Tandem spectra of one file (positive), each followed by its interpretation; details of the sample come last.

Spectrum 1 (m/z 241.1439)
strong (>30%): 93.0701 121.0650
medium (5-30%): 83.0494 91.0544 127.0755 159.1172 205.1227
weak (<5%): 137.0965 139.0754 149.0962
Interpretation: C13H21O4+; most likely C13H20O4 as [M+H]+. No structure assigned. Confidence 0.83. RT = 81 s.
Peak assignments: 205.1227 C13H17O2+; 159.1172 C12H15+; 149.0962 C10H13O+; 139.0754 C8H11O2+; 137.0965 C9H13O+; 127.0755 C7H11O2+; 121.0650 C8H9O+; 93.0701 C7H9+; 91.0544 C7H7+; 83.0494 C5H7O+

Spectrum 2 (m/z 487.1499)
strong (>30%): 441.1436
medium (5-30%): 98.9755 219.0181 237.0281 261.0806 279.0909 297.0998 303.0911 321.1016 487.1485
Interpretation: Neutral losses: CH2O2 to 441.1436. Ranked ion formulas (unconfirmed): C19H27N4O9S+, score 0.21. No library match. RT = 88 s

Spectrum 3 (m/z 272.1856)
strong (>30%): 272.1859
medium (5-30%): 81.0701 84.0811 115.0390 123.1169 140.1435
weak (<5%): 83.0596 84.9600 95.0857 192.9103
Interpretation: [M+H]+ of C14H25NO4; a weak lead is COC(=O)CCC(=O)OC1CC(C)(C)NC(C)(C)C1 or something close to it. Confidence 0.51. RT = 113 s.
Peak assignments: 272.1859 precursor; 140.1435 C9H18N+; 123.1169 C9H15+; 115.0390 C5H7O3+; 95.0857 C7H11+; 84.0811 C5H10N+; 81.0701 C6H9+
Candidates for C14H25NO4 [M+H]+, with the chance of each: COC(=O)CCC(=O)OC1CC(C)(C)NC(C)(C)C1, p=0.38; CC1(C)CC(OC(=O)CCCC(=O)O)CC(C)(C)N1, p=0.37; none of these, p=0.25

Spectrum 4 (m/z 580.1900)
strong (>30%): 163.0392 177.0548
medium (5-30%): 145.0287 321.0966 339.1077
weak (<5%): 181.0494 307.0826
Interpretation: Best ion formula, uncertain: C23H34NO16+. Another ion of the same compound would help confirm this. Confidence 0.62. RT = 131 s.
Peak assignments: 339.1077 C16H19O8+; 321.0966 C16H17O7+; 177.0548 C10H9O3+; 163.0392 C9H7O3+; 145.0287 C9H5O2+

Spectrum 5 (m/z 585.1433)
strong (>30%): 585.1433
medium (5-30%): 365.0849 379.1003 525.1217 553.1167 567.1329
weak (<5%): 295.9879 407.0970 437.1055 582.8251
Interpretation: C23H30NaO16+; most likely C23H30O16 as [M+Na]+. No structure assigned. This scan alone may not settle the call. Confidence 0.75. RT = 135 s.
Peak assignments: 585.1433 precursor; 567.1329 C23H28NaO15+; 553.1167 C22H26NaO15+; 525.1217 C21H26NaO14+; 437.1055 C18H22NaO11+; 379.1003 C16H20NaO9+; 365.0849 C15H18NaO9+

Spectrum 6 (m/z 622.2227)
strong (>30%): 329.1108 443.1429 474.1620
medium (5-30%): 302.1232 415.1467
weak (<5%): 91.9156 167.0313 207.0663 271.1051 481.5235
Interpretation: Ranked ion formulas (unconfirmed): C32H36N3O8S+, score 0.09. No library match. RT = 156 s

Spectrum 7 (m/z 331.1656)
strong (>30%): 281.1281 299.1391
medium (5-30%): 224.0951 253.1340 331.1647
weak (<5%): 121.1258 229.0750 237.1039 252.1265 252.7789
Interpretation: C18H23N2O4+; most likely C18H22N2O4 as [M+H]+. No structure assigned. Confidence 0.82. RT = 160 s.
Peak assignments: 331.1647 precursor; 299.1391 C17H19N2O3+; 281.1281 C17H17N2O2+; 253.1340 C16H17N2O+; 224.0951 C14H12N2O+•
Candidates for C18H22N2O4 [M+H]+, with the chance of each: C=CC1=C(C)C(=O)NC1=Cc1[nH]c(COC)c(CCC(=O)O)c1C, p=0.12; CCC1=C(C)C(=O)NC1=Cc1[nH]c(C=O)c(CCC(=O)OC)c1C, p=0.04; none of these, p=0.84

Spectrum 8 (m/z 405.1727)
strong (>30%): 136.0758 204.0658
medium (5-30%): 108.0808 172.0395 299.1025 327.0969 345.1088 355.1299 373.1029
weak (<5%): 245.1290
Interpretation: Small ions: 136.0758 C8H10NO+, 108.0808 C7H10N+. No formula scored well. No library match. RT = 161 s

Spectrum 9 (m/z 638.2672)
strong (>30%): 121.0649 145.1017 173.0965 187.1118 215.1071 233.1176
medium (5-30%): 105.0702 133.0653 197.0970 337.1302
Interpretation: Ranked ion formulas (unconfirmed): C27H44NO16+, score 0.85. Top candidate: [M+NH4]+ of C27H40O16. Under C27H44NO16+: fragments: 233.1176 C14H17O3+, 215.1071 C14H15O2+, 197.0970 C14H13O+, 187.1118 C13H15O+, 173.0965 C12H13O+, 145.1017 C11H13+, 133.0653 C9H9O+, 121.0649 C8H9O+, 105.0702 C8H9+. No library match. RT = 169 s

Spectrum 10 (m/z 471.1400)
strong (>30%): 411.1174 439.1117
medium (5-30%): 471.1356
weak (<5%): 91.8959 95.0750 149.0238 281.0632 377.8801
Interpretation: Neutral losses: C2H4O2 to 411.1174. Ranked ion formulas (unconfirmed): C14H33O13P2+, score 0.27. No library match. RT = 207 s

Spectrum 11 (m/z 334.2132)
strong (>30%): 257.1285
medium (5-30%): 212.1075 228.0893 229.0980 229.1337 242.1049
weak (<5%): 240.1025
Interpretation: Best ion formula, uncertain: C18H28N3O3+. Confidence 0.80. RT = 217 s.
Peak assignments: 257.1285 C15H17N2O2+; 229.1337 C14H17N2O+

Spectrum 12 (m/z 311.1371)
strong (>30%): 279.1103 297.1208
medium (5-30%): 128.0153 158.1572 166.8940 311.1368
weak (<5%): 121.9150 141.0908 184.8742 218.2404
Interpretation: Best ion formula, uncertain: C16H20N2NaO3+. Confidence 0.83. RT = 217 s.
Peak assignments: 311.1368 precursor; 297.1208 C15H18N2NaO3+; 279.1103 C15H16N2NaO2+; 141.0908 C8H13O2+
Candidates for C16H20N2O3 [M+Na]+, with the chance of each: Imazamethabenz methyl (meta), COC(=O)c1cc(C)ccc1C1=NC(C)(C(C)C)C(=O)N1, p=0.20; COC(=O)c1ccc(C)cc1C1=NC(C)(C(C)C)C(=O)N1, p=0.11; none of these, p=0.69

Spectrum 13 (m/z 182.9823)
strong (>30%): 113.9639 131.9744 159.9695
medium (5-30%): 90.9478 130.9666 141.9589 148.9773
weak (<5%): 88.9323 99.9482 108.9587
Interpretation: Likely inorganic or metal-containing ion. Confidence 0.80. RT = 282 s

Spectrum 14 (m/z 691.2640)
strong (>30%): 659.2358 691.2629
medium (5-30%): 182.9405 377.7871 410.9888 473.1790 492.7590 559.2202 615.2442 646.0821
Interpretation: Neutral losses: CH4O to 659.2358, C5H8O4 to 559.2202. No formula scored well. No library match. RT = 285 s

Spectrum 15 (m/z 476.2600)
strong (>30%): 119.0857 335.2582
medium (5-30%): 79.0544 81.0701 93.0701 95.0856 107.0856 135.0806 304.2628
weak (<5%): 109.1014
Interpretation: Small ions: 135.0806 C9H11O+, 119.0857 C9H11+, 107.0856 C8H11+, 95.0856 C7H11+, 93.0701 C7H9+, 81.0701 C6H9+, 79.0544 C6H7+. No formula scored well. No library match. RT = 290 s

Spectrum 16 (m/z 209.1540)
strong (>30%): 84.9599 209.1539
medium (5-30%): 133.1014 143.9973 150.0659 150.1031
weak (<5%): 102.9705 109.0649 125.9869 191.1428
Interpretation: C13H21O2+; most likely C13H20O2 as [M+H]+. No structure assigned. RT = 296 s

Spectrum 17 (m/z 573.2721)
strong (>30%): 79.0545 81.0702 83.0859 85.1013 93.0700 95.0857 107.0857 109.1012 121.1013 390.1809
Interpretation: C32H37N4O6+; most likely C32H36N4O6 as [M+H]+. No structure assigned. This scan alone may not settle the call. Confidence 0.72. RT = 299 s.
Peak assignments: 390.1809 C23H24N3O3+; 121.1013 C9H13+; 109.1012 C8H13+; 107.0857 C8H11+; 95.0857 C7H11+; 93.0700 C7H9+; 85.1013 C6H13+; 83.0859 C6H11+; 81.0702 C6H9+; 79.0545 C6H7+

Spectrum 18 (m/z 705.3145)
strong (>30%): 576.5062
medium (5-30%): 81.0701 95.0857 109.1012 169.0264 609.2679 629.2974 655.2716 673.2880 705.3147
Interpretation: Best ion formula, uncertain: C37H45N4O10+. Another ion of the same compound would help confirm this. Some main peaks are unassigned, so the spectrum may be mixed. RT = 313 s

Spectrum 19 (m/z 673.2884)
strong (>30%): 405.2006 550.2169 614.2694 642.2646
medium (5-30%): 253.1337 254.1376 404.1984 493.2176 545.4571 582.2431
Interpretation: C36H41N4O9+; most likely C36H40N4O9 as [M+H]+. No structure assigned. This scan alone may not settle the call. Confidence 0.90. RT = 317 s.
Peak assignments: 582.2431 C30H36N3O9+; 550.2169 C29H32N3O8+; 493.2176 C24H33N2O9+; 405.2006 C18H31NO9+•; 404.1984 C24H26N3O3+; 254.1376 C11H18N4O3+•; 253.1337 C16H17N2O+

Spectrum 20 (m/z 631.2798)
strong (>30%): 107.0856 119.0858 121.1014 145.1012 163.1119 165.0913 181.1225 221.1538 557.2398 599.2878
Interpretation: Small ions: 163.1119 C11H15O+, 145.1012 C11H13+, 121.1014 C9H13+, 119.0858 C9H11+, 107.0856 C8H11+. Ranked ion formulas (unconfirmed): C30H47O12S+, score 0.19. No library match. RT = 318 s

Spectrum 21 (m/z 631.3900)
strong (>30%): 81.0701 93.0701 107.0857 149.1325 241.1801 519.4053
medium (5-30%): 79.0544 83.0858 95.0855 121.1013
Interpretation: Small ions: 149.1325 C11H17+, 121.1013 C9H13+, 107.0857 C8H11+, 95.0855 C7H11+, 93.0701 C7H9+, 83.0858 C6H11+, 81.0701 C6H9+, 79.0544 C6H7+. Ranked ion formulas (unconfirmed): C33H61O7P2+, score 0.33. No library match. RT = 334 s

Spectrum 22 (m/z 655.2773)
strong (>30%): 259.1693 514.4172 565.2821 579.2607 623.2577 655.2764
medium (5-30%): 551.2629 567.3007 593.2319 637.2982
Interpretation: Best ion formula, uncertain: C36H39N4O8+. Confidence 0.59. RT = 334 s.
Peak assignments: 655.2764 precursor; 579.2607 C34H35N4O5+; 565.2821 C34H37N4O4+; 259.1693 C17H23O2+

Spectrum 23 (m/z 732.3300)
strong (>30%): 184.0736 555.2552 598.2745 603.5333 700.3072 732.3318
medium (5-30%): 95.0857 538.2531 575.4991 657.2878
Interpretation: Small ions: 95.0857 C7H11+. No formula scored well. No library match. RT = 343 s

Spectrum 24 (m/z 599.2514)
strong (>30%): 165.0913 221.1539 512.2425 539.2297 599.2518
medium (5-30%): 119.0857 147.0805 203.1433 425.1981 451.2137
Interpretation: Neutral losses: C2H4O2 to 539.2297. Small ions: 119.0857 C9H11+. Ranked ion formulas (unconfirmed): C32H39O11+, score 0.23. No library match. RT = 346 s

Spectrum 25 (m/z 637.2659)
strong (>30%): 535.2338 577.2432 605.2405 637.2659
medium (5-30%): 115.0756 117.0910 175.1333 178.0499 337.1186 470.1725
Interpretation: C36H37N4O7+; most likely C36H36N4O7 as [M+H]+. No structure assigned. Confidence 0.90. RT = 347 s.
Peak assignments: 637.2659 precursor; 605.2405 C35H33N4O6+; 577.2432 C34H33N4O5+; 535.2338 C32H31N4O4+; 470.1725 C27H24N3O5+; 337.1186 C19H17N2O4+; 178.0499 C9H8NO3+; 175.1333 C9H19O3+; 117.0910 C6H13O2+; 115.0756 C6H11O2+

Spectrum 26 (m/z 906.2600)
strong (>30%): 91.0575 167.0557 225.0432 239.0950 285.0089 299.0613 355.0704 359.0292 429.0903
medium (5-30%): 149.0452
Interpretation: Likely siloxane background ion. Confidence 0.95. RT = 347 s

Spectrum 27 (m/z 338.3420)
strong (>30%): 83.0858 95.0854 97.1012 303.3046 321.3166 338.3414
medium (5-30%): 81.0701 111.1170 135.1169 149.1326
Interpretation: C22H44NO+; most likely C22H43NO as [M+H]+. No structure assigned. Class: Fatty Acyls. Confidence 0.96. RT = 348 s.
Peak assignments: 338.3414 precursor; 321.3166 C22H41O+; 303.3046 C22H39+; 149.1326 C11H17+; 135.1169 C10H15+; 111.1170 C8H15+; 97.1012 C7H13+; 95.0854 C7H11+; 83.0858 C6H11+; 81.0701 C6H9+

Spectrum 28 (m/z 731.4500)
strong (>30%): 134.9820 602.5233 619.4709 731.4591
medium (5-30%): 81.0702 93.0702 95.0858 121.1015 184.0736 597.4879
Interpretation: Small ions: 121.1015 C9H13+, 95.0858 C7H11+, 93.0702 C7H9+, 81.0702 C6H9+. No formula scored well. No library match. RT = 462 s

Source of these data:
Sample origin: Cucumis melo (melon)
Mass spectrometer: Q Exactive
Treatment: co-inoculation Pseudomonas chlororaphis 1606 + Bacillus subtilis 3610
Time: 5 days
Material: leaves
Study: bacterized leaves
Keywords: Leaves changes after bacterization
